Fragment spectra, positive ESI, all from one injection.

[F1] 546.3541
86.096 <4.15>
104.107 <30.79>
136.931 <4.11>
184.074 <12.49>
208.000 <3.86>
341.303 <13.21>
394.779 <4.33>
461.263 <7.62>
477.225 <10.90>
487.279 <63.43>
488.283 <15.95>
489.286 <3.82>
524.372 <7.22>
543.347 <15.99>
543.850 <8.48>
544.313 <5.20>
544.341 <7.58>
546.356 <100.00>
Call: Likely the lipid LPC 18:0 (C26H54NO7P, [M+Na]+). It comes off at 557 s.
Peaks: 546.356 C26H54NNaO7P+ precursor; 487.279 C23H45NaO7P+; 461.263 C21H43NaO7P+; 341.303 C21H41O3+; 104.107 C5H14NO+; 86.096 C5H12N+

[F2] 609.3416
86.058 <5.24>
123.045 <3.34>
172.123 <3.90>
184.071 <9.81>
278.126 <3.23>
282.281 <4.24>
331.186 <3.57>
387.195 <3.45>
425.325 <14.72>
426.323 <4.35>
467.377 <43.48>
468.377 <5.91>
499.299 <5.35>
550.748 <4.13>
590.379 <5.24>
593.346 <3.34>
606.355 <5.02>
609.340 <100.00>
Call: Best ion formula, uncertain: C34H50NaO8+. Another ion of the same compound would help confirm this. It comes off at 583 s.

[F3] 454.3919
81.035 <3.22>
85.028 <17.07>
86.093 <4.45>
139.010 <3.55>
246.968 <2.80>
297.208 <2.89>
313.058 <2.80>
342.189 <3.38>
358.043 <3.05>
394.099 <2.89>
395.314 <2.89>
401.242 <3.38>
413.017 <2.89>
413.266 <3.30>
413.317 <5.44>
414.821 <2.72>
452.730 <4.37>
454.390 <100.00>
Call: Best ion formula, uncertain: C27H52NO4+. This scan alone may not settle the call. It comes off at 586 s.

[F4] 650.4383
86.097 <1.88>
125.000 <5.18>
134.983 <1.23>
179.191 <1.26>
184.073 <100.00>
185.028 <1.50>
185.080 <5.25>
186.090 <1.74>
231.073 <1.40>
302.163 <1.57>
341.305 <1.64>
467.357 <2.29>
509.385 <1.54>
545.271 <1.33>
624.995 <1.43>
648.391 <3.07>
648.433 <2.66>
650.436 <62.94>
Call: Ion C33H65NO9P+, likely [M+H]+ of C33H64NO9P; structure open. Class: Glycerophospholipids. It comes off at 580 s.
Peaks: 650.436 C33H65NO9P+ precursor; 185.080 C9H13O4+; 184.073 C5H15NO4P+; 125.000 C2H6O4P+

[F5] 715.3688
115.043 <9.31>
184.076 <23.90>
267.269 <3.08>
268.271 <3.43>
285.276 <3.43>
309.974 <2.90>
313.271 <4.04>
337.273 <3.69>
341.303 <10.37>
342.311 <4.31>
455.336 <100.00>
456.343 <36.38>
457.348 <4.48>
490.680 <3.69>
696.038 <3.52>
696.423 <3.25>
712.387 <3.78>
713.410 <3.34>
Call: Tentatively the lipid PI 23:1;O2 (C32H59O15P, [M+H]+). It comes off at 577 s.
Peaks: 455.336 C26H47O6+; 341.303 C21H41O3+; 313.271 C19H37O3+

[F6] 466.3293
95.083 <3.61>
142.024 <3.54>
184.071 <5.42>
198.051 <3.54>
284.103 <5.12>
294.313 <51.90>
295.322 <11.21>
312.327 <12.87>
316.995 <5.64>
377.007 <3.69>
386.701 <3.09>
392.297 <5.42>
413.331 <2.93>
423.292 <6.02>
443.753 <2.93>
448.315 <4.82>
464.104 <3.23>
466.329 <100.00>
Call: Tentatively the lipid LPE O-18:1 (C23H48NO6P, [M+H]+). It comes off at 567 s.
Peaks: 466.329 C23H49NO6P+ precursor; 448.315 C23H47NO5P+; 312.327 C20H42NO+; 294.313 C20H40N+; 198.051 C5H13NO5P+

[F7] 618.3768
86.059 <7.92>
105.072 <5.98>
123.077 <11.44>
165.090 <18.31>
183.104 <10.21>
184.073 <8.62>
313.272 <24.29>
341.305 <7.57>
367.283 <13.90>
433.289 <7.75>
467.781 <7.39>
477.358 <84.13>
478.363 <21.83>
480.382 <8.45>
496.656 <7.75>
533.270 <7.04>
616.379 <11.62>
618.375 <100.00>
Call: Mass differences fit C2H8NO4P to 477.358. It comes off at 571 s.

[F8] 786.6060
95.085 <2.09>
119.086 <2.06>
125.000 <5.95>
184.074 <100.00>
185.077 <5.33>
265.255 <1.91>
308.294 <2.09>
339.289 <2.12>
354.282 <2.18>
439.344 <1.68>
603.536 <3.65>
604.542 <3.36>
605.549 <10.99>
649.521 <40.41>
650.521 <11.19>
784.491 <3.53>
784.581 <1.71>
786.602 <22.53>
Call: Best ion formula, uncertain: C44H85NO8P+. Class: Glycerophospholipids. This scan alone may not settle the call. It comes off at 566 s.
Peaks: 786.602 C44H85NO8P+ precursor; 650.521 C39H73NO4P+; 649.521 C43H69O4+; 605.549 C39H73O4+; 125.000 C2H6O4P+

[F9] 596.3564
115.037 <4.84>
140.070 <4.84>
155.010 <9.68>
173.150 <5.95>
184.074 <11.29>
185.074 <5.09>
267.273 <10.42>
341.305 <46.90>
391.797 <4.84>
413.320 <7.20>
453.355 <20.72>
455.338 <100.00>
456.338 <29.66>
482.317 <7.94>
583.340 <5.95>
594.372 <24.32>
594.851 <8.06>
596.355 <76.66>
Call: Composition C28H55NO10P+; not identified further. Class: Glycerophospholipids. This scan alone may not settle the call. It comes off at 567 s.
Peaks: 596.355 C28H55NO10P+ precursor; 455.338 C26H47O6+; 453.355 C27H49O5+; 341.305 C21H41O3+; 155.010 C3H8O5P+; 140.070 C7H10NO2+; 115.037 C5H7O3+

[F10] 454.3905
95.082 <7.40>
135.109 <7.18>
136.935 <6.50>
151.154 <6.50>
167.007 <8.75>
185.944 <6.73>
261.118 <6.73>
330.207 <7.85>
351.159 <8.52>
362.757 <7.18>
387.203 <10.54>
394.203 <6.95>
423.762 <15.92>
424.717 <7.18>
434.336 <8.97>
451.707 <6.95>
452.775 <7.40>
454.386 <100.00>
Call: Best ion formula, uncertain: C27H52NO4+. This scan alone may not settle the call. It comes off at 589 s.

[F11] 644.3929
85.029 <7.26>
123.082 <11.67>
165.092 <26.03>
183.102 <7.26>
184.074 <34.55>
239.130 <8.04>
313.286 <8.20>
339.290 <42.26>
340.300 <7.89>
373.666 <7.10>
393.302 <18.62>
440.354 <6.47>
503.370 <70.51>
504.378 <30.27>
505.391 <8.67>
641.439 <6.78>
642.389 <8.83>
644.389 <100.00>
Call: Best ion formula, uncertain: C33H59NO9P+. This scan alone may not settle the call. It comes off at 580 s.
Peaks: 644.389 C33H59NO9P+ precursor; 505.391 C31H53O5+; 504.378 C27H55NO5P+; 503.370 C31H51O5+; 440.354 C29H46NO2+; 393.302 C24H41O4+; 340.300 C24H38N+; 339.290 C21H39O3+; 313.286 C23H37+; 183.102 C10H15O3+; 165.092 C10H13O2+; 85.029 C4H5O2+

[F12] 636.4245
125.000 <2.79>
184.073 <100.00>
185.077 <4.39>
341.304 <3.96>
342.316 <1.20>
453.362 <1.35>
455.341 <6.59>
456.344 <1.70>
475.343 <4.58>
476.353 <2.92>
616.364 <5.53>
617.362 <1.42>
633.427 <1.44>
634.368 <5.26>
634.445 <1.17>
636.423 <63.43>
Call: Best ion formula, uncertain: C32H63NO9P+. Class: Glycerophospholipids. It comes off at 570 s.
Peaks: 636.423 C32H63NO9P+ precursor; 475.343 C29H47O5+; 184.073 C5H15NO4P+

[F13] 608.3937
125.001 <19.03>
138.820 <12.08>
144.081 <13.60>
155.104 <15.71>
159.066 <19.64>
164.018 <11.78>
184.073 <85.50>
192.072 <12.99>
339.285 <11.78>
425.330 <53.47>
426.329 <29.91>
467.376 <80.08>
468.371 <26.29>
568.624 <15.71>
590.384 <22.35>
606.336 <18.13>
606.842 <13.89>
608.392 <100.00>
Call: Best ion formula, uncertain: C30H59NO9P+. It comes off at 582 s.
Peaks: 608.392 C30H59NO9P+ precursor; 590.384 C30H57NO8P+; 467.376 C28H51O5+; 184.073 C5H15NO4P+; 164.018 C4H6NO6+; 159.066 C7H11O4+; 144.081 C10H10N+; 125.001 C2H6O4P+

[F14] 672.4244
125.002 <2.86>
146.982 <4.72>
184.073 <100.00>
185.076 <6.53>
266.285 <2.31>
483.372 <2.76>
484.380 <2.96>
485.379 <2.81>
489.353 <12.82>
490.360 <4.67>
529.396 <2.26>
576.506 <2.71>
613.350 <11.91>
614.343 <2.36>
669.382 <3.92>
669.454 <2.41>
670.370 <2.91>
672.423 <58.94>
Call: Best ion formula, uncertain: C33H64NNaO9P+. It comes off at 583 s.
Peaks: 672.423 C33H64NNaO9P+ precursor; 613.350 C30H55NaO9P+; 146.982 C2H5NaO4P+

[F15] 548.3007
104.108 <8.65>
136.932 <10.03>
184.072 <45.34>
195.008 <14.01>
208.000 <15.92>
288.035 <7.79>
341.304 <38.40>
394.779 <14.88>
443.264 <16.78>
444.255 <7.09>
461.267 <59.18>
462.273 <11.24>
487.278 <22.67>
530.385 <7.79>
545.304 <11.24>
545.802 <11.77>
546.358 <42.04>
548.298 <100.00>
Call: Unknown. It comes off at 560 s.

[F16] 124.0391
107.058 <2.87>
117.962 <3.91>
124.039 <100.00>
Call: Best ion formula, uncertain: C6H6NO2+. This scan alone may not settle the call. It comes off at 580 s.

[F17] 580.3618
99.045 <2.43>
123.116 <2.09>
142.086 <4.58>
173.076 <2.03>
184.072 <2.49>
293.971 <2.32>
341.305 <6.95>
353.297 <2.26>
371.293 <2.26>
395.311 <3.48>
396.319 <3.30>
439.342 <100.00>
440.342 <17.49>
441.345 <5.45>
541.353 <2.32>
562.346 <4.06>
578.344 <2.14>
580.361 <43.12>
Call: Composition C28H55NO9P+; not identified further. Class: Glycerophospholipids. This scan alone may not settle the call. It comes off at 582 s.
Peaks: 580.361 C28H55NO9P+ precursor; 562.346 C28H53NO8P+; 439.342 C26H47O5+; 341.305 C21H41O3+; 142.086 C7H12NO2+

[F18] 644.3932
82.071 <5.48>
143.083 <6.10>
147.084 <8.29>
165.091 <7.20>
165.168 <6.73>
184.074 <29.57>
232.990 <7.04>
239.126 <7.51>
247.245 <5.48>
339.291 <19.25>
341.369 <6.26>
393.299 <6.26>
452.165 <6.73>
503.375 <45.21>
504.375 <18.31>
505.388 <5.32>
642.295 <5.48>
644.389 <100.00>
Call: Best ion formula, uncertain: C33H59NO9P+. This scan alone may not settle the call. It comes off at 581 s.
Peaks: 644.389 C33H59NO9P+ precursor; 505.388 C31H53O5+; 503.375 C31H51O5+; 393.299 C24H41O4+; 239.126 C13H19O4+; 165.091 C10H13O2+

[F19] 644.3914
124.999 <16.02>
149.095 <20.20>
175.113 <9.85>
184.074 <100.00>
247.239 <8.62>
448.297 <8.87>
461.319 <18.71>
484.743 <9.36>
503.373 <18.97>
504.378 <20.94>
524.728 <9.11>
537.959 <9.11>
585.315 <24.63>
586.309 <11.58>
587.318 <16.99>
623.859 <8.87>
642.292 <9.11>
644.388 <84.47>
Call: Best ion formula, uncertain: C33H59NO9P+. Class: Glycerophospholipids. It comes off at 584 s.
Peaks: 644.388 C33H59NO9P+ precursor; 586.309 C29H49NO9P+; 585.315 C30H50O9P+; 504.378 C27H55NO5P+; 503.373 C31H51O5+; 461.319 C28H46O3P+; 448.297 C26H43NO3P+; 175.113 C12H15O+; 149.095 C10H13O+; 124.999 C2H6O4P+

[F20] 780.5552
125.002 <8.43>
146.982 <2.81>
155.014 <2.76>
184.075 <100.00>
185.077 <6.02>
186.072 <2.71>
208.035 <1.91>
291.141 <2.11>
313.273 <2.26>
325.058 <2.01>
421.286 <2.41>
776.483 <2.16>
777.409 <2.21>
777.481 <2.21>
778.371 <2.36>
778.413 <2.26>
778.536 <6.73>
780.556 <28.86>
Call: Ion C44H79NO8P+, likely [M+H]+ of C44H78NO8P; structure open. Class: Glycerophospholipids. It comes off at 568 s.
Peaks: 780.556 C44H79NO8P+ precursor; 184.075 C12H10NO+

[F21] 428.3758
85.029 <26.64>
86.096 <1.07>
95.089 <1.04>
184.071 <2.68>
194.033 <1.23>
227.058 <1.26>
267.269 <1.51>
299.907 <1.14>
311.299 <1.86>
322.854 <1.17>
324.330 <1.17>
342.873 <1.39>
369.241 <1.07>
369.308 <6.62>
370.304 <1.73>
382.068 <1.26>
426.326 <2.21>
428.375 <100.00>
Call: Best ion formula, uncertain: C25H50NO4+. This scan alone may not settle the call. It comes off at 576 s.
Peaks: 428.375 C25H50NO4+ precursor; 267.269 C18H35O+; 86.096 C5H12N+; 85.029 C4H5O2+

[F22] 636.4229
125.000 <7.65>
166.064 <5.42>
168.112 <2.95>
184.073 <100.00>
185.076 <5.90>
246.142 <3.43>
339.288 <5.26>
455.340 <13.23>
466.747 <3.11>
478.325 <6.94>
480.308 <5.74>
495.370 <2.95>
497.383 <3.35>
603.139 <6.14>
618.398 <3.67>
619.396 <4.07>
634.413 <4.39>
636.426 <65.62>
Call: Best ion formula, uncertain: C32H63NO9P+. Class: Glycerophospholipids. It comes off at 574 s.
Peaks: 636.426 C32H63NO9P+ precursor; 619.396 C32H60O9P+; 480.308 C23H47NO7P+; 478.325 C24H49NO6P+; 339.288 C21H39O3+; 184.073 C5H15NO4P+; 166.064 C12H8N+; 125.000 C2H6O4P+

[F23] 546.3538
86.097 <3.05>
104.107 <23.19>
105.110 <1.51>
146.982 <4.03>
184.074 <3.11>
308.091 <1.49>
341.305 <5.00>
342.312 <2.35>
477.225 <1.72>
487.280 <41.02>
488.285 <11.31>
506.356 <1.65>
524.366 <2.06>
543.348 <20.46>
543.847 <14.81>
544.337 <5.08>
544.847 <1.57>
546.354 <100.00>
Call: Likely the lipid LPC 18:0 (C26H54NO7P, [M+Na]+). It comes off at 556 s.
Peaks: 546.354 C26H54NNaO7P+ precursor; 487.280 C23H45NaO7P+; 341.305 C21H41O3+; 146.982 C2H5NaO4P+; 104.107 C5H14NO+; 86.097 C5H12N+

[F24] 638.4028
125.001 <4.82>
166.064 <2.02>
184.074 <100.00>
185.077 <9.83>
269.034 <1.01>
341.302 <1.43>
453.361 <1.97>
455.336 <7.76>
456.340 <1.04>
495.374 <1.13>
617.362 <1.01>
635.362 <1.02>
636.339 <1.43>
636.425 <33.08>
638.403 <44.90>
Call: Tentatively the lipid PC 23:1;O2 (C31H60NO10P, [M+H]+). It comes off at 569 s.
Peaks: 638.403 C31H61NO10P+ precursor; 455.336 C26H47O6+; 184.074 C5H15NO4P+

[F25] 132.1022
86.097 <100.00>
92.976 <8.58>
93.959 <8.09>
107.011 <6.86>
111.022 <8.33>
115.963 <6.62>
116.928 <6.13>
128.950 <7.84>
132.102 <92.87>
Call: Tentatively Leucine, CC(C)CC(N)C(=O)O or a related isomer (C6H13NO2, [M+H]+). Class: Carboxylic acids and derivatives. This scan alone may not settle the call. It comes off at 579 s.
Peaks: 132.102 C6H14NO2+ precursor; 86.097 C5H12N+
Possible structures for C6H13NO2 [M+H]+ (probability): Leucine, CC(C)CC(N)C(=O)O 52%; Isoleucine, CCC(C)C(N)C(=O)O 6%; none of these 42%

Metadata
Organism: Mus musculus
MS platform: maXis
Title: CalTech murine model autism study
